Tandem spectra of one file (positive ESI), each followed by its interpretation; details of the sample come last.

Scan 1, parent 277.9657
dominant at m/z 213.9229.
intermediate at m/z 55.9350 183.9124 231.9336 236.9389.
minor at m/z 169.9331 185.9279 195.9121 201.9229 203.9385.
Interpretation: Likely inorganic or metal-containing ion. Observed at 38 s.

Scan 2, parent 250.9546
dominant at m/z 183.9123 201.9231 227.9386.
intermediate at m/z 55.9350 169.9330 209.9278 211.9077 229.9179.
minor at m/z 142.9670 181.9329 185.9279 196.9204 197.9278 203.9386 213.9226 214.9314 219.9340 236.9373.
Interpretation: Likely inorganic or metal-containing ion. Observed at 43 s.

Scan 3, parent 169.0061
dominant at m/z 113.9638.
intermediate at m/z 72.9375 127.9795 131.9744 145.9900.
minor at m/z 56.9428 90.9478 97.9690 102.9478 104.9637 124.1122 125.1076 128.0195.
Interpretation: Probably not a sample metabolite as such: iron adduct ion, FeC5H9N2O+. Observed at 45 s.

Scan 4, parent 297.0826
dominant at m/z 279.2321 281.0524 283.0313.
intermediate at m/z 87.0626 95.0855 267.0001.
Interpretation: Likely metal adduct ion. Observed at 675 s.

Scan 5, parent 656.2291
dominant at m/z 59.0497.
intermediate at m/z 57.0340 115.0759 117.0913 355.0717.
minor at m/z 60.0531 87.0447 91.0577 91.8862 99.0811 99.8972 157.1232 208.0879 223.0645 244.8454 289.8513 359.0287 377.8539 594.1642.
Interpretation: Likely siloxane background ion. A better scan would help confirm this. Observed at 736 s.

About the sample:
Acquired on: Q Exactive
Run type: blank
Method: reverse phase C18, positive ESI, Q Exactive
Study: Burger ingredients common human diet
Keywords: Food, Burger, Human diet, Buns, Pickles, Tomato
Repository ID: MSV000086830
